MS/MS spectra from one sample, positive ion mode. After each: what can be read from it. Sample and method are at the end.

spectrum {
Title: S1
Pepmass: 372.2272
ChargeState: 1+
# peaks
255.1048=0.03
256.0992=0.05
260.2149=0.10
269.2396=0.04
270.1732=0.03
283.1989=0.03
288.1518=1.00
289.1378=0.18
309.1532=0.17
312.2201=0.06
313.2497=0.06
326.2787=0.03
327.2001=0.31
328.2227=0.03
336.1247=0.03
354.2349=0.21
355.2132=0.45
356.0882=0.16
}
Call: The ion is C21H30N3O3+. This scan alone may not settle the call. tR 371 s.

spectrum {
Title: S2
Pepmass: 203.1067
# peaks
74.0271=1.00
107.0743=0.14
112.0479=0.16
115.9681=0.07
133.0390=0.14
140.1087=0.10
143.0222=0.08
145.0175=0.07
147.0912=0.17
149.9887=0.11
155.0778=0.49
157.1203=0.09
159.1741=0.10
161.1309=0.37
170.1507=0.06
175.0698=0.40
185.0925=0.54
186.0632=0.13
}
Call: Fragments with one fitting formula: 147.0912 C9H11N2+. tR 375 s.

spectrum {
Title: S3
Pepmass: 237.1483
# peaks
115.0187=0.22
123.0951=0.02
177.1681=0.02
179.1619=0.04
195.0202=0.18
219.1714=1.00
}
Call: The ion is C14H21O3+. This scan alone may not settle the call. Some main peaks are unassigned, so the spectrum may be mixed. tR 401 s.

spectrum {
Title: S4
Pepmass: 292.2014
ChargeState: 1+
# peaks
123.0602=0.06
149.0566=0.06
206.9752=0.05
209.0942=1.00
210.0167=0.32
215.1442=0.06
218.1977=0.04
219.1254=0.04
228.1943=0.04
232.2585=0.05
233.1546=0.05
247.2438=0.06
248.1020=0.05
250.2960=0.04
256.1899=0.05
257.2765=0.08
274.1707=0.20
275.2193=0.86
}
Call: Tentative composition C16H26N3O2+. This scan alone may not settle the call. tR 408 s.

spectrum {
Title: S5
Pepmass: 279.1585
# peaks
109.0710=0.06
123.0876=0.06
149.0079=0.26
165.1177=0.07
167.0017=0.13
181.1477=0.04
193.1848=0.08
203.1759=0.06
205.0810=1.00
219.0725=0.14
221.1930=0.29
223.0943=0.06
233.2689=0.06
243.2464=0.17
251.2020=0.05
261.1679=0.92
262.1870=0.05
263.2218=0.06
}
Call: The ion is C16H23O4+. This scan alone may not settle the call. Some main peaks are unassigned, so the spectrum may be mixed. tR 412 s.

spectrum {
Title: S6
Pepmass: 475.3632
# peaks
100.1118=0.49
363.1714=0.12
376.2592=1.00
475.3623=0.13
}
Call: Fragments with one fitting formula: 100.1118 C6H14N+. Tentative formulas, best first: C27H47N4O3+ 0.35. tR 414 s.

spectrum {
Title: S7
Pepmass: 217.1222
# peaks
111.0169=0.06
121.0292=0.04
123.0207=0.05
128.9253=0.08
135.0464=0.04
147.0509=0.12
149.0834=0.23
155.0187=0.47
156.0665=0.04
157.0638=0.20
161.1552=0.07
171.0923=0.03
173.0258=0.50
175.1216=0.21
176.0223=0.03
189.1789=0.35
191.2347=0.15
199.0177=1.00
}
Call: Tentative composition C14H17O2+. This scan alone may not settle the call. Some main peaks are unassigned, so the spectrum may be mixed. tR 431 s.

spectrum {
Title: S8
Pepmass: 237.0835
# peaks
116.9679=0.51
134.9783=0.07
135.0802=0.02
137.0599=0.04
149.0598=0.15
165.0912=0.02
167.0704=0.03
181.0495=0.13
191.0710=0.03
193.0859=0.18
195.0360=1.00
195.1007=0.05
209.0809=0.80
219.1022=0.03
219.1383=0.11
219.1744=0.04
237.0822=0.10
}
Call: Probably not a sample metabolite as such: calcium adduct ion, CaC8H21O3S+. Estimated probability 0.72. tR 469 s.

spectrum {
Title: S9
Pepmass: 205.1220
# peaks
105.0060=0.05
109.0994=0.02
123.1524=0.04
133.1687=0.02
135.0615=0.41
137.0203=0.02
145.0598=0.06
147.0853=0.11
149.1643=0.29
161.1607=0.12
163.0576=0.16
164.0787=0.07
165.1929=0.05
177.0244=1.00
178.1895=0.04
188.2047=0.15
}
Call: Tentative composition C13H17O2+. This scan alone may not settle the call. Some main peaks are unassigned, so the spectrum may be mixed. tR 479 s.

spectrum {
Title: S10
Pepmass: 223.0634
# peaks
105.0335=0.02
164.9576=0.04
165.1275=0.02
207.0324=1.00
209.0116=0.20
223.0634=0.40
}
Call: Likely siloxane background ion. Estimated probability 0.95. tR 485 s.

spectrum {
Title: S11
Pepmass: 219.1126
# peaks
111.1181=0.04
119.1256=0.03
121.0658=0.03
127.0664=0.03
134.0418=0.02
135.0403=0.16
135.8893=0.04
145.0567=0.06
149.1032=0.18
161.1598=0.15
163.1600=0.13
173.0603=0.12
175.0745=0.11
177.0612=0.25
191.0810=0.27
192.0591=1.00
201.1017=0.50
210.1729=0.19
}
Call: Likely formula C12H14N2O2 ([M+H]+, ion C12H15N2O2+). tR 492 s.

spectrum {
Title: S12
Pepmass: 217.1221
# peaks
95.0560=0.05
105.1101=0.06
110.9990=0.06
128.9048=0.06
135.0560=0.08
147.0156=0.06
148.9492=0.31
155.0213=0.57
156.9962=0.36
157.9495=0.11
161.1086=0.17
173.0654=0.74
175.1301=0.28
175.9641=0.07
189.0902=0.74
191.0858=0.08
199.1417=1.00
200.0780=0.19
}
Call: The ion is C14H17O2+. This scan alone may not settle the call. Some main peaks are unassigned, so the spectrum may be mixed. tR 503 s.

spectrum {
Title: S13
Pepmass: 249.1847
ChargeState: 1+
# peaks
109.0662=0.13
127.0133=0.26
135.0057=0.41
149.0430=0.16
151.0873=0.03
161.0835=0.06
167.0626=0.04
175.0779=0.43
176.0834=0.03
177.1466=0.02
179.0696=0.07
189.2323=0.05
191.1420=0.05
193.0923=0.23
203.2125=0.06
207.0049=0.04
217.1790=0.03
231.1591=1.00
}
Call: Tentative composition C16H25O2+. This scan alone may not settle the call. Some main peaks are unassigned, so the spectrum may be mixed. tR 516 s.

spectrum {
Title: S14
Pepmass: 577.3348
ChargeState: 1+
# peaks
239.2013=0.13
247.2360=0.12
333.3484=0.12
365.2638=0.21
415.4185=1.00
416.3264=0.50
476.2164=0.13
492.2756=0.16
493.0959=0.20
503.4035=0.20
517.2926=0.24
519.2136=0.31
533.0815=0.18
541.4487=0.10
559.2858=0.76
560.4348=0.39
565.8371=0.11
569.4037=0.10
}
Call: The ion is C30H50NaO9+. This scan alone may not settle the call. tR 520 s.

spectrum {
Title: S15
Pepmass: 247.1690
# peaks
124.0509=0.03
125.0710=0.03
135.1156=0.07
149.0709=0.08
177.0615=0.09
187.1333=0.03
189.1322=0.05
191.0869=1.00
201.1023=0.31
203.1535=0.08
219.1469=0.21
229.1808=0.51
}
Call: The ion is C16H23O2+. This scan alone may not settle the call. Some main peaks are unassigned, so the spectrum may be mixed. tR 536 s.

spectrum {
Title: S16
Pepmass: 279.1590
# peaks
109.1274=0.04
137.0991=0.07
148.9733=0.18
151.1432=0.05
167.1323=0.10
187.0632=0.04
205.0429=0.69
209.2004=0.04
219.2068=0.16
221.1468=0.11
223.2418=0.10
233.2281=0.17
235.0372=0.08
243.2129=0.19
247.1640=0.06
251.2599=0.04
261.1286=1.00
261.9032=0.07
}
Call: The ion is C16H23O4+. This scan alone may not settle the call. Some main peaks are unassigned, so the spectrum may be mixed. tR 545 s.

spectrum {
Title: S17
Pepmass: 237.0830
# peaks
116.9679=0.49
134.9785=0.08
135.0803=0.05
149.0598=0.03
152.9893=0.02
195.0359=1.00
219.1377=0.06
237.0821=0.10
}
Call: Probably not a sample metabolite as such: calcium adduct ion, CaC8H21O3S+. Estimated probability 0.93. tR 545 s.

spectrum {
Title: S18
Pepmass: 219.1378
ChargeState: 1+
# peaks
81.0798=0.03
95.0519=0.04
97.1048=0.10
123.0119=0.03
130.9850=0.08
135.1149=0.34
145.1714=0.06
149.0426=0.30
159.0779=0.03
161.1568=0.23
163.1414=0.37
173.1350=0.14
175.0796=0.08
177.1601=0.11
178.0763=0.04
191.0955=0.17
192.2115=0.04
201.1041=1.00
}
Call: The ion is C14H19O2+. This scan alone may not settle the call. Some main peaks are unassigned, so the spectrum may be mixed. tR 552 s.

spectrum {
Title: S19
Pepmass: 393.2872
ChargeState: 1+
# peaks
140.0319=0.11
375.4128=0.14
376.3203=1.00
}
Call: Tentative composition C21H37N4O3+. This scan alone may not settle the call. Some main peaks are unassigned, so the spectrum may be mixed. tR 553 s.

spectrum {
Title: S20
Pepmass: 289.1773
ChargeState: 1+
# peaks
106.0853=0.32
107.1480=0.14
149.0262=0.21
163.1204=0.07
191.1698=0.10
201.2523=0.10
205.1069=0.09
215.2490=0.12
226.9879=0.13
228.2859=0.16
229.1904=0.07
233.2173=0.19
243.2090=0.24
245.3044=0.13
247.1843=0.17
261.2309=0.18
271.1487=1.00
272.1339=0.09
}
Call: Tentative composition C16H26NaO3+. This ion alone may not settle the call. tR 571 s.

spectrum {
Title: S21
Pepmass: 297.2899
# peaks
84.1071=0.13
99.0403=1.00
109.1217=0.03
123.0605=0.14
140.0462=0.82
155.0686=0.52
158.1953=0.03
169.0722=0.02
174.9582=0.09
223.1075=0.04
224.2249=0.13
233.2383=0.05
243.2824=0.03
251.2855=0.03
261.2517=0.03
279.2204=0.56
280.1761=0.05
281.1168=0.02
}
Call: The ion is C18H37N2O+. This scan alone may not settle the call. Some main peaks are unassigned, so the spectrum may be mixed. tR 580 s.

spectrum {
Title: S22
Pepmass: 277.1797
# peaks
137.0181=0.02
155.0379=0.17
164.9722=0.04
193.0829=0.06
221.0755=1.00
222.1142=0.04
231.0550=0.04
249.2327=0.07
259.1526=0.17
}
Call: The ion is C17H25O3+. This scan alone may not settle the call. Some main peaks are unassigned, so the spectrum may be mixed. tR 583 s.

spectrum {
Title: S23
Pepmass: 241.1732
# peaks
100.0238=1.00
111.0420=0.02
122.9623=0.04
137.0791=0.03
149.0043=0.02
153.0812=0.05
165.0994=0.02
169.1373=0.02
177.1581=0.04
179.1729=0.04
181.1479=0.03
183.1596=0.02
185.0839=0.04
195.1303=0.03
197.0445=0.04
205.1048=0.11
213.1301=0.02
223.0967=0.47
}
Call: The ion is C13H25N2S+. This scan alone may not settle the call. Some main peaks are unassigned, so the spectrum may be mixed. tR 591 s.

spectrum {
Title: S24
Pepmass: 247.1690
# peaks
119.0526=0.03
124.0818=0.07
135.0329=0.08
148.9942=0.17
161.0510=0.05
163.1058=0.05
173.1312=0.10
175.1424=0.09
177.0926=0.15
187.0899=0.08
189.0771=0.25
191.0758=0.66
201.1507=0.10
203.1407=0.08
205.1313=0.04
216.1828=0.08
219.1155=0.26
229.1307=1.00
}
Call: The ion is C16H23O2+. This scan alone may not settle the call. Some main peaks are unassigned, so the spectrum may be mixed. tR 600 s.

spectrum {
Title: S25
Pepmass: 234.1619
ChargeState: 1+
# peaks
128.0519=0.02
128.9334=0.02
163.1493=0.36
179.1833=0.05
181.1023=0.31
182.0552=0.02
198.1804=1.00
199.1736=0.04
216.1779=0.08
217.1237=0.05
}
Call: Tentative composition C12H25ClNO+. This scan alone may not settle the call. Some main peaks are unassigned, so the spectrum may be mixed. tR 601 s.

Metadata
Organism: Homo sapiens
Acquired on: LTQ Orbitrap Velos
Study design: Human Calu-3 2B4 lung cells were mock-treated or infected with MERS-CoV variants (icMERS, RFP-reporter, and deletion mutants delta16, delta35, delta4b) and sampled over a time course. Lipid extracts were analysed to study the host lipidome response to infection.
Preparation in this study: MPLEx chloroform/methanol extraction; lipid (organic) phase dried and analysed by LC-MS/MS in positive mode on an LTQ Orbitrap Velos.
Treatment: MERS-CoV expressing RFP infection
Method: lipidomics, positive mode
Material: Calu-3 2B4 cells
Time: 0 hours
Data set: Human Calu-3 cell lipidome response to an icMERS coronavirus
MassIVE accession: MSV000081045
